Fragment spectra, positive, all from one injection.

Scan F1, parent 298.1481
BIG PEAKS [over 30%]: m/z 167.0532 [C9H11OS+],175.1119 [C12H15O+],176.1199 [C12H16O+•],209.0997 [C12H17OS+]
MID-SIZE PEAKS [10 to 30%]: m/z 119.0866 [C9H11+],121.0640 [C8H9O+],135.0808 [C9H11O+],136.0870,147.0817,147.1175 [C11H15+],153.0377 [C8H9OS+],161.0966 [C11H13O+],181.0685 [C10H13OS+],210.1032
SMALL PEAKS [up to 10%]: m/z 148.0855,149.0955 [C10H13O+],157.0999,169.0649 [C12H9O+],177.1205,179.0499,180.0630,181.1046 [C11H17S+]
Interpretation: Ion formula probably C15H24NO3S+. RT = 5.2 min

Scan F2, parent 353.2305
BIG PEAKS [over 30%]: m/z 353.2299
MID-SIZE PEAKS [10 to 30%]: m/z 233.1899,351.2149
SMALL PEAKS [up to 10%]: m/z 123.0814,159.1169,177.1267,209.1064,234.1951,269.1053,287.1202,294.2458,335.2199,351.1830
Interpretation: Losses from the precursor: H2O to 335.2199. By mass alone: 159.1169 C12H15+, 123.0814 C8H11O+. RT = 5.1 min

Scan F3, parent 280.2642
BIG PEAKS [over 30%]: m/z 81.0698 [C6H9+],83.0861 [C6H11+],93.0694 [C7H9+],95.0855 [C7H11+],105.0691 [C8H9+],109.1012 [C8H13+]
MID-SIZE PEAKS [10 to 30%]: m/z 91.0547 [C7H7+],97.0647 [C6H9O+],97.1000,100.0755 [C5H10NO+],107.0856 [C8H11+],109.0643 [C7H9O+],119.0849 [C9H11+],121.1033,123.1171 [C9H15+],133.1015 [C10H13+],135.1160,147.1180 [C11H15+],149.1329 [C11H17+],161.1325,175.1466,245.2283
Interpretation: Probably FA 18:2 amide, C18H33NO, as [M+H]+. RT = 7.8 min

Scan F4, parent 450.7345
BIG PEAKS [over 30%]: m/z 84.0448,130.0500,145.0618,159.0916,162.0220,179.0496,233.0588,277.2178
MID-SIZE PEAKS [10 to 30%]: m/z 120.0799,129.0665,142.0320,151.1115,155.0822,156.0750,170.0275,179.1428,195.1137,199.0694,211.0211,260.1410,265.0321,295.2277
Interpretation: By mass alone: 159.0916 C10H11N2+, 130.0500 C5H8NO3+, 84.0448 C4H6NO+. RT = 4.5 min

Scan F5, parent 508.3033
BIG PEAKS [over 30%]: m/z 104.1071 [C5H14NO+],184.0737 [C5H15NO4P+],195.0036,313.2737 [C19H37O3+]
MID-SIZE PEAKS [10 to 30%]: m/z 124.9995 [C2H6O4P+],176.9931,314.2746,415.2211
SMALL PEAKS [up to 10%]: m/z 86.0994,88.0411,155.0083,168.0786 [C5H15NO3P+],181.0254 [C5H10O5P+],240.1005 [C8H19NO5P+],269.0421 [C8H14O8P+],367.3185,375.2497,489.2609
Interpretation: Ion formula probably C24H47NO8P+. Class: Glycerophospholipids. RT = 7.4 min

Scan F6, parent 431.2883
BIG PEAKS [over 30%]: m/z 431.2880 [C23H40N2NaO4+ precursor]
MID-SIZE PEAKS [10 to 30%]: m/z 151.0477 [C5H8N2NaO2+],166.0539,169.0579 [C5H10N2NaO3+],364.2835
SMALL PEAKS [up to 10%]: m/z 84.0441 [C4H6NO+],97.0671,102.0560 [C4H8NO2+],119.0873,121.0993,123.0528 [C4H8N2NaO+],130.0510 [C5H8NO3+],149.0272,152.0312 [C5H7NNaO3+],170.0618,284.2332,318.2800 [C21H36NO+],319.2813,365.2873,366.2893,414.2610 [C23H37NNaO4+],415.2617
Interpretation: Ion formula probably C23H40N2NaO4+. RT = 6.8 min

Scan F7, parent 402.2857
BIG PEAKS [over 30%]: m/z 137.1322 [C10H17+],155.1434 [C10H19O+],163.1491 [C12H19+],402.2855 [C21H40NO6+ precursor]
MID-SIZE PEAKS [10 to 30%]: m/z 95.0853 [C7H11+],121.1015 [C9H13+],144.1035,181.1585 [C12H21O+],199.1674
SMALL PEAKS [up to 10%]: m/z 81.0692 [C6H9+],85.0267,93.0693 [C7H9+],107.0849 [C8H11+],129.1015,133.0997,135.1169 [C10H15+],141.1268 [C9H17O+],156.1504,200.1708,241.1772,259.1826,331.2094
Interpretation: Ion C21H40NO6+, likely [M+H]+ of C21H39NO6; structure open. RT = 4.8 min

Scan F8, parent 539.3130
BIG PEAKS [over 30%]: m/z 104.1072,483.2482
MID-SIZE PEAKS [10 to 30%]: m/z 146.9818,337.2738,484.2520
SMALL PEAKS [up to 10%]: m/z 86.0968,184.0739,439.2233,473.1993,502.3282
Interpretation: Ion formula probably C29H48O7P+. This ion alone may not settle the call. RT = 6.4 min

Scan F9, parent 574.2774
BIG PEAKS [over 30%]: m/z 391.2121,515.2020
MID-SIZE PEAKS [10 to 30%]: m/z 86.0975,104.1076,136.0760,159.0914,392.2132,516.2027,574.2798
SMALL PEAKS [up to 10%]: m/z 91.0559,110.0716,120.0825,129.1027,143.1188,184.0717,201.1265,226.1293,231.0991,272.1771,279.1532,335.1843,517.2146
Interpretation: Losses from the precursor: C3H9N to 515.2020. By mass alone: 159.0914 C10H11N2+, 143.1188 C7H15N2O+, 136.0760 C8H10NO+, 104.1076 C5H14NO+, 86.0975 C5H12N+. RT = 4.8 min

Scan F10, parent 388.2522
BIG PEAKS [over 30%]: m/z 126.0218 [C2H8NO3S+],135.1171 [C10H15+],161.1331 [C12H17+],371.2966
MID-SIZE PEAKS [10 to 30%]: m/z 81.0706 [C6H9+],95.0853 [C7H11+],105.0701 [C8H9+],107.0853 [C8H11+],109.1014 [C8H13+],115.0746 [C6H11O2+],119.0851 [C9H11+],121.1011 [C9H13+],133.1014 [C10H13+],147.1177 [C11H15+],149.1330 [C11H17+],163.1482 [C12H19+],175.1476 [C13H19+],177.1276 [C12H17O+],201.1629 [C15H21+],215.1800,263.2375 [C18H31O+],372.2973
Interpretation: Ion C20H38NO4S+, likely [M+H]+ of C20H37NO4S; structure open. RT = 7.3 min

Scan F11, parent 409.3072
BIG PEAKS [over 30%]: m/z 130.0500 [C5H8NO3+]
MID-SIZE PEAKS [10 to 30%]: m/z 84.0448 [C4H6NO+],129.0660 [C5H9N2O2+],147.0769 [C5H11N2O3+]
SMALL PEAKS [up to 10%]: m/z 81.0699 [C6H9+],83.0610 [C4H7N2+],95.0855 [C7H11+],101.0716 [C4H9N2O+],102.0549,107.0871,109.1013,131.0537,148.0035,149.0235 [C8H5O3+],149.1322,263.2371
Interpretation: A weak lead: FA 18:2 amide of glutamine, C23H40N2O4, [M+H]+. RT = 6.8 min

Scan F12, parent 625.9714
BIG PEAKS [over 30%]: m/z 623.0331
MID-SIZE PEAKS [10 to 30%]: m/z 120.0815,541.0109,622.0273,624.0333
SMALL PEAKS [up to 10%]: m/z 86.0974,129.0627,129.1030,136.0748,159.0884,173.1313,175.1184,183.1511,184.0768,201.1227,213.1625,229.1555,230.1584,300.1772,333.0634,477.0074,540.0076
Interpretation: By mass alone: 86.0974 C5H12N+. RT = 4.7 min

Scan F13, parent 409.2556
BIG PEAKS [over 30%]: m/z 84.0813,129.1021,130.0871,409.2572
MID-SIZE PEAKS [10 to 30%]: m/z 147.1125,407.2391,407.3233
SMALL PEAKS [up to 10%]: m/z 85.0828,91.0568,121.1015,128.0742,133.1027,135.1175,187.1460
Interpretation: By mass alone: 147.1125 C6H15N2O2+, 135.1175 C10H15+, 130.0871 C6H12NO2+, 121.1015 C9H13+, 84.0813 C5H10N+. RT = 5.6 min

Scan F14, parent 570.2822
BIG PEAKS [over 30%]: m/z 184.0736 [C5H15NO4P+],385.2743 [C25H37O3+]
MID-SIZE PEAKS [10 to 30%]: m/z 88.0399 [C3H6NO2+],98.9847 [H4O4P+],131.0854 [C10H11+],145.1007 [C11H13+],155.0103 [C3H8O5P+],173.0212 [C3H10O6P+],386.2768
SMALL PEAKS [up to 10%]: m/z 91.0541 [C7H7+],93.0703 [C7H9+],104.1067 [C5H14NO+],105.0701 [C8H9+],106.0508 [C3H8NO3+],119.0849 [C9H11+],133.1014 [C10H13+],143.0856 [C11H11+],157.1021 [C12H13+],159.1164 [C12H15+],169.1019 [C13H13+],171.1157,568.3406
Interpretation: Probably LPS 22:6, C28H44NO9P, as [M+H]+. RT = 6.5 min

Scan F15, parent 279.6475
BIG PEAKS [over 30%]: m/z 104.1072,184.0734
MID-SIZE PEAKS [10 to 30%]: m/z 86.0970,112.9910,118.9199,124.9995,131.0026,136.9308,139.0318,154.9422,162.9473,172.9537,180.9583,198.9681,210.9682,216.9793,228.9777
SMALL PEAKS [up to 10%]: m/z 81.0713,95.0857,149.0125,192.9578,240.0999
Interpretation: Unassigned. RT = 6.4 min

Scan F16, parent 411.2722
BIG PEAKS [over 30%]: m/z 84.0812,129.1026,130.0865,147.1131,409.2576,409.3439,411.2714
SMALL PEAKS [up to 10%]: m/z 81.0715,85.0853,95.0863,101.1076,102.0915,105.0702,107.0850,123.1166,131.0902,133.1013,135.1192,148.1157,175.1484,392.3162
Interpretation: By mass alone: 147.1131 C6H15N2O2+, 130.0865 C6H12NO2+, 84.0812 C5H10N+. Formula candidates: C19H35N6O4+ (score 0.10, explains 73%). RT = 5.7 min

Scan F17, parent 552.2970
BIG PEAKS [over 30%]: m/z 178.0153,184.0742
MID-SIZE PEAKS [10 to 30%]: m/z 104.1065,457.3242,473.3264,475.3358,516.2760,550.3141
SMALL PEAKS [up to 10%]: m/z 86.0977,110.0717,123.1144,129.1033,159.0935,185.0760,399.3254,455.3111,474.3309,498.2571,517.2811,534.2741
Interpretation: Losses from the precursor: 2 H2O to 516.2760. By mass alone: 104.1065 C5H14NO+. RT = 5.3 min

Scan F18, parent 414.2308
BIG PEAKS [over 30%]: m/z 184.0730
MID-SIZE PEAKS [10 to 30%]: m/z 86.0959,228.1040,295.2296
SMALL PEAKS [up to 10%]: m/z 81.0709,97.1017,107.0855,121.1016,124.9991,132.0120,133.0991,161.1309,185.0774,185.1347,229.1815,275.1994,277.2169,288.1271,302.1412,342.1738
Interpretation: By mass alone: 107.0855 C8H11+, 86.0959 C5H12N+. RT = 4.9 min

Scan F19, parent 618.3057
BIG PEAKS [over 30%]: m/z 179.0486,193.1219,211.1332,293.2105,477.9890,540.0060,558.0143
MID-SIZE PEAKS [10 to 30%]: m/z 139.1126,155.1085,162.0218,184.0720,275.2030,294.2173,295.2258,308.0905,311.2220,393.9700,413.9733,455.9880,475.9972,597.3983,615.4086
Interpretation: By mass alone: 139.1126 C9H15O+. RT = 4.9 min

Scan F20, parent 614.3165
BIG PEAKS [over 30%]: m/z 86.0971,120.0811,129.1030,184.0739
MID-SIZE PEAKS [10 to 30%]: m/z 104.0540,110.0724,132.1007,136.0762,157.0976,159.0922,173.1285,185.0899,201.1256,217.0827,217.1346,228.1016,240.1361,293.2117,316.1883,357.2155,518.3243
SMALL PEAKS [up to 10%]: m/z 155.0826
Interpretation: By mass alone: 159.0922 C10H11N2+, 136.0762 C8H10NO+, 86.0971 C5H12N+. RT = 4.6 min

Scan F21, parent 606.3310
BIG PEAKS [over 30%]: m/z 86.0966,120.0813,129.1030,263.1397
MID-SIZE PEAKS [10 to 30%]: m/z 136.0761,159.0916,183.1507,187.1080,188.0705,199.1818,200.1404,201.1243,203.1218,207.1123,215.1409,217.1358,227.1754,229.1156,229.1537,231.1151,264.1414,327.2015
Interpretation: By mass alone: 159.0916 C10H11N2+, 136.0761 C8H10NO+, 86.0966 C5H12N+. RT = 4.5 min

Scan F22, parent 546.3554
BIG PEAKS [over 30%]: m/z 184.0738 [C5H15NO4P+]
MID-SIZE PEAKS [10 to 30%]: m/z 104.1073 [C5H14NO+],146.9820,339.2898 [C21H39O3+],485.2637,546.3568 [C28H53NO7P+ precursor]
SMALL PEAKS [up to 10%]: m/z 86.0965 [C5H12N+],125.0003 [C2H6O4P+],185.0773,258.1112,340.2914,363.2902,484.2528,486.2649,528.3450 [C28H51NO6P+],544.3391
Interpretation: Probably LPC 20:3, C28H52NO7P, as [M+H]+. RT = 6.6 min

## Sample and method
Organism: Kyphosus
Instrument: maXis
Sample metadata: extract: 50% MeOH/H2O; gut section: midgut 1; method: polar C18, ESI positive, DDA, maXis HD; material: gut digesta
Title: Fishgut Samples from Kona June 2019
